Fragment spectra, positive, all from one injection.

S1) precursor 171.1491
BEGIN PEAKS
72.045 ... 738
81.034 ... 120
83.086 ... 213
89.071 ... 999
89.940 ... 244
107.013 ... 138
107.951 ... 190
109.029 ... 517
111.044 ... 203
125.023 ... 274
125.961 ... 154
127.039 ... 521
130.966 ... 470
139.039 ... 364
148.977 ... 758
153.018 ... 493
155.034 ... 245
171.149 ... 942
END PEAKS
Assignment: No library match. Formula: undetermined. Small ions: 89.071 C3H9N2O+, 83.086 C6H11+, 72.045 C3H6NO+. tR 1.4 min.

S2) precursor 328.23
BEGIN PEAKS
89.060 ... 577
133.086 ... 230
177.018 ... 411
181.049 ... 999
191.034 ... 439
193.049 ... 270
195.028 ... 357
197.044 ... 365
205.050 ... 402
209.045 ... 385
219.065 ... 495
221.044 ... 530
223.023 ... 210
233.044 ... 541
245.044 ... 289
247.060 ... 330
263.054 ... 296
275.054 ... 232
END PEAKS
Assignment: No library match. Formula: undetermined. Small ions: 89.060 C4H9O2+. tR 1.2 min.

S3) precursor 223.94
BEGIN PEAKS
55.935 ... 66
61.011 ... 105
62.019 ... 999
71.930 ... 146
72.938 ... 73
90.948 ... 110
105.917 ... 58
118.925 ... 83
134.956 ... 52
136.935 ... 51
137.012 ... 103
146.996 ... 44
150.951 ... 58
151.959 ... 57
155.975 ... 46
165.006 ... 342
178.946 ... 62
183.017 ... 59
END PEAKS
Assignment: Likely inorganic or metal-containing ion. A better scan would help confirm this. tR 1.2 min.

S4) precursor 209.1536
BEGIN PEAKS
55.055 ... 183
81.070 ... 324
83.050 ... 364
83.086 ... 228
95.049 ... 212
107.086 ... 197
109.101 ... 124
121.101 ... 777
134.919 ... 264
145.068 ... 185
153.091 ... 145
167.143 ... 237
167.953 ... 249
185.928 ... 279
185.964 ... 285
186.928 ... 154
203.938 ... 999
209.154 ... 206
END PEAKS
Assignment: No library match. Formula: undetermined. Small ions: 109.101 C8H13+, 107.086 C8H11+, 95.049 C6H7O+, 83.086 C6H11+, 83.050 C5H7O+, 81.070 C6H9+, 55.055 C4H7+. tR 1.1 min.

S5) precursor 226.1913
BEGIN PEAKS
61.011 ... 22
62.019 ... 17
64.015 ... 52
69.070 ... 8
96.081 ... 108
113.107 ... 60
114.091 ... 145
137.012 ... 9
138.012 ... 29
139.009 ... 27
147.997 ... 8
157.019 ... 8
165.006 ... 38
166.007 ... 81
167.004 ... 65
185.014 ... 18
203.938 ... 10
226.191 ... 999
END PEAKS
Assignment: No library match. Formula: undetermined. Small ions: 114.091 C6H12NO+, 113.107 C6H13N2+, 96.081 C6H10N+, 69.070 C5H9+. tR 1.1 min.

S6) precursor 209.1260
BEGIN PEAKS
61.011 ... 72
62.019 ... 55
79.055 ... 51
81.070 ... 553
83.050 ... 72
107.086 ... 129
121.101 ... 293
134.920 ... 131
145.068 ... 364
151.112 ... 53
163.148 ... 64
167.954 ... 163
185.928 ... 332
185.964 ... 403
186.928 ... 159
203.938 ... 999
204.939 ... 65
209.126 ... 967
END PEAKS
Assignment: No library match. Formula: undetermined. Small ions: 83.050 C5H7O+, 81.070 C6H9+. tR 1.1 min.

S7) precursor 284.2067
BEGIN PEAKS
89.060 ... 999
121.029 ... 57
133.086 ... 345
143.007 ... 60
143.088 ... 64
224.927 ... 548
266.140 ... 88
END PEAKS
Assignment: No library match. Formula: undetermined. tR 1.1 min.

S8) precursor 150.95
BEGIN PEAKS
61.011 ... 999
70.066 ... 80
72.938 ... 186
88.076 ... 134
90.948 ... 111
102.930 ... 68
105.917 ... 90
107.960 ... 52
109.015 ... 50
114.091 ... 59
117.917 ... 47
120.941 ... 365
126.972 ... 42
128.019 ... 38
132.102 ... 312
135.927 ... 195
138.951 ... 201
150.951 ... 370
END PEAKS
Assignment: Likely inorganic or metal-containing ion. A better scan would help confirm this. tR 1.4 min.

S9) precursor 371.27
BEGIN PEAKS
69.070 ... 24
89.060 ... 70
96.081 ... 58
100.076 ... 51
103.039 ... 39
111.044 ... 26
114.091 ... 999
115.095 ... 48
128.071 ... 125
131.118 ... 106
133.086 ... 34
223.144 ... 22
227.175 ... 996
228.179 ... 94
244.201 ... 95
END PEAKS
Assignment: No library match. Formula: undetermined. Small ions: 131.118 C6H15N2O+, 128.071 C6H10NO2+, 114.091 C6H12NO+, 100.076 C5H10NO+, 96.081 C6H10N+, 89.060 C4H9O2+. tR 1.3 min.

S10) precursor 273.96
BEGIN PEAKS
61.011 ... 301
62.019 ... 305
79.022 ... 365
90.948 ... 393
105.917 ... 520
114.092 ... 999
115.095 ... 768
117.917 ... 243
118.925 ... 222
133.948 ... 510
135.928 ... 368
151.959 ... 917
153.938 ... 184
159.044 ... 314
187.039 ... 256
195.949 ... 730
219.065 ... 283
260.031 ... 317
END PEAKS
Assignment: Likely inorganic or metal-containing ion. tR 1.2 min.

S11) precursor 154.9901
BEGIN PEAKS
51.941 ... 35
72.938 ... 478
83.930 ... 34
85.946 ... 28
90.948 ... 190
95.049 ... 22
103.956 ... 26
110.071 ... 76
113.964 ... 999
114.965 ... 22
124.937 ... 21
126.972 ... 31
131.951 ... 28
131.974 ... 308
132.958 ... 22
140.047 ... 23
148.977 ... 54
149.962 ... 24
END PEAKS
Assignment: Likely inorganic or metal-containing ion. tR 1.3 min.

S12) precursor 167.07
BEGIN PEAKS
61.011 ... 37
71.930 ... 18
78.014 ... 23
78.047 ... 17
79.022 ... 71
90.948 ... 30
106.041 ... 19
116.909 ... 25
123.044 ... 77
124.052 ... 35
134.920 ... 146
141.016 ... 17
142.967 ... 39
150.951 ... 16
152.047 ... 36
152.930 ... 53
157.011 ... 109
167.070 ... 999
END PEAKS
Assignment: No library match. Formula: undetermined. Small ions: 123.044 C7H7O2+. tR 1.1 min.

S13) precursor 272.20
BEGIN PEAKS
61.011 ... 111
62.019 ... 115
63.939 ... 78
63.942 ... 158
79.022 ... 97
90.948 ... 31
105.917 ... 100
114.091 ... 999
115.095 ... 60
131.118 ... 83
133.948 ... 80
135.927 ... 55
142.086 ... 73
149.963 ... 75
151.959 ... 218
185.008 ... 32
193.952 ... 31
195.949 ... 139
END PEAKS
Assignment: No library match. Formula: undetermined. Small ions: 114.091 C6H12NO+. tR 1.3 min.

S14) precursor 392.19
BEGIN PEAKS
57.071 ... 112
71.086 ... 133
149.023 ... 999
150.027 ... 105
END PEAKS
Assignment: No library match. Formula: undetermined. Small ions: 71.086 C5H11+, 57.071 C4H9+. tR 1.2 min.

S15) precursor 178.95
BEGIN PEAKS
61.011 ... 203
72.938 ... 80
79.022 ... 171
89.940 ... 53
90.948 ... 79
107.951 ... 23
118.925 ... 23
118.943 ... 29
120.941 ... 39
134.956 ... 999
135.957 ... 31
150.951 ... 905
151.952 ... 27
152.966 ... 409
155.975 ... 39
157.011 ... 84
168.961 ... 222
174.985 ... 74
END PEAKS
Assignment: Likely inorganic or metal-containing ion. tR 1.3 min.

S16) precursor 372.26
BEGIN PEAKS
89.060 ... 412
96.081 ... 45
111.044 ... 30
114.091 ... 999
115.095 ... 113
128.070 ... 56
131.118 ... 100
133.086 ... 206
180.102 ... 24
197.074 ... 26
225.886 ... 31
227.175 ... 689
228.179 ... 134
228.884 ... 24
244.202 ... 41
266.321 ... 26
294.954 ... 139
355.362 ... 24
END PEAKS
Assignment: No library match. Formula: undetermined. Small ions: 131.118 C6H15N2O+, 128.070 C6H10NO2+, 114.091 C6H12NO+, 89.060 C4H9O2+. tR 1.3 min.

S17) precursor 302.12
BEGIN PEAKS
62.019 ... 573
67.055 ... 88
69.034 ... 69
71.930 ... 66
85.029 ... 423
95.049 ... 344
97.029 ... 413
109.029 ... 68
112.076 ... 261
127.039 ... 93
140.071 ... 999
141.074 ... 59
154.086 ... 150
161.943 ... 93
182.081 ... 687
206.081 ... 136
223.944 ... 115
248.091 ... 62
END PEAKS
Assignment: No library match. Formula: undetermined. Small ions: 140.071 C7H10NO2+, 112.076 C6H10NO+, 109.029 C6H5O2+, 97.029 C5H5O2+, 95.049 C6H7O+, 85.029 C4H5O2+, 69.034 C4H5O+, 67.055 C5H7+. tR 1.2 min.

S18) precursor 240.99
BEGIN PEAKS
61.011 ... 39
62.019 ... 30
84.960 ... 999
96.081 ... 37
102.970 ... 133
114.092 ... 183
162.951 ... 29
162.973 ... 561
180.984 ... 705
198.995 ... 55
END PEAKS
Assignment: Likely inorganic or metal-containing ion. A better scan would help confirm this. tR 1.2 min.

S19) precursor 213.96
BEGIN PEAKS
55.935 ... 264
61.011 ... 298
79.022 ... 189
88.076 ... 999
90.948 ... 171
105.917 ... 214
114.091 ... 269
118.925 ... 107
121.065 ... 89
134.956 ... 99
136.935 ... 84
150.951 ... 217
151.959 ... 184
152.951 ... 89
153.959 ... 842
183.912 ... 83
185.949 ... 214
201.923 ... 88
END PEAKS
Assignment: Likely inorganic or metal-containing ion. tR 1.1 min.

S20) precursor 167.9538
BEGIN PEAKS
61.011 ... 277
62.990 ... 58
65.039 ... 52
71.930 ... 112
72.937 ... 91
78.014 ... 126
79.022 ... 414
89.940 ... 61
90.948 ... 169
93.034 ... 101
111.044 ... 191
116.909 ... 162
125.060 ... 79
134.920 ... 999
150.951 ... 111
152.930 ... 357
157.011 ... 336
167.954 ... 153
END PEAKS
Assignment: Reads as iron adduct ion (FeC2H8O3S+). tR 1.1 min.

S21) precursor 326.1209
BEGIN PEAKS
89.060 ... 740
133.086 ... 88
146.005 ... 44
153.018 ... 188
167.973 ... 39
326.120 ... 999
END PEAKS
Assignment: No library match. Formula: undetermined. Small ions: 89.060 C4H9O2+. tR 1.4 min.

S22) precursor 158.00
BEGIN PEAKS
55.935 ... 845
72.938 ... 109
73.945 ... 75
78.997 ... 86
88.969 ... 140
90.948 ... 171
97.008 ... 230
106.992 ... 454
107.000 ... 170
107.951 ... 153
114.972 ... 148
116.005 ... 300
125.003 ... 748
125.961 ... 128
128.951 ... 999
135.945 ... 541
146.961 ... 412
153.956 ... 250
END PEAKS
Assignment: Likely inorganic or metal-containing ion. tR 1.3 min.

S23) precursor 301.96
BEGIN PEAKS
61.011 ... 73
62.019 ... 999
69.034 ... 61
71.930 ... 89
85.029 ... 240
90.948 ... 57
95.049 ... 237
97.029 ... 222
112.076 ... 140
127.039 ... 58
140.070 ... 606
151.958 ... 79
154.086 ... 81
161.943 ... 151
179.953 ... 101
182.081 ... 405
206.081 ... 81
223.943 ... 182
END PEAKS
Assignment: Likely inorganic or metal-containing ion. A better scan would help confirm this. tR 1.2 min.

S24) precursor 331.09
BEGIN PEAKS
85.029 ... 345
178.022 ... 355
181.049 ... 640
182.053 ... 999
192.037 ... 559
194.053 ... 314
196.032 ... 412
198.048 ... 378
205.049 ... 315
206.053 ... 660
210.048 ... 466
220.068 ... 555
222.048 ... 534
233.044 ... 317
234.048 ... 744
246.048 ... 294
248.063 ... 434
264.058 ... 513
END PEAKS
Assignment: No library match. Formula: undetermined. Small ions: 85.029 C4H5O2+. tR 1.2 min.

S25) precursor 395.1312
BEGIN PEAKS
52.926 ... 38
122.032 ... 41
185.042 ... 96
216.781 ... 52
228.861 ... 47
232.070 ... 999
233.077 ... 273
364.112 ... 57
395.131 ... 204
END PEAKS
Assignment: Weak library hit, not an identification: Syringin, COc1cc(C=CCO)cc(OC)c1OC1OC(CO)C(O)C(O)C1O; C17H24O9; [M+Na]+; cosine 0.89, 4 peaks. Formula: undetermined. tR 1.3 min.

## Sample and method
Species: Euphorbiaceae
Instrument: Q-Exactive Plus
Preparation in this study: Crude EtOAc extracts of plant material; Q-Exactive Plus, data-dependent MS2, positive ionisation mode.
Setting: New Caledonia
Extract: ethyl acetate
Method: Q-Exactive Plus, ddMS2, positive mode
Material: plant crude extract
Title: New Caledonian Euphorbiaceae part1
Repository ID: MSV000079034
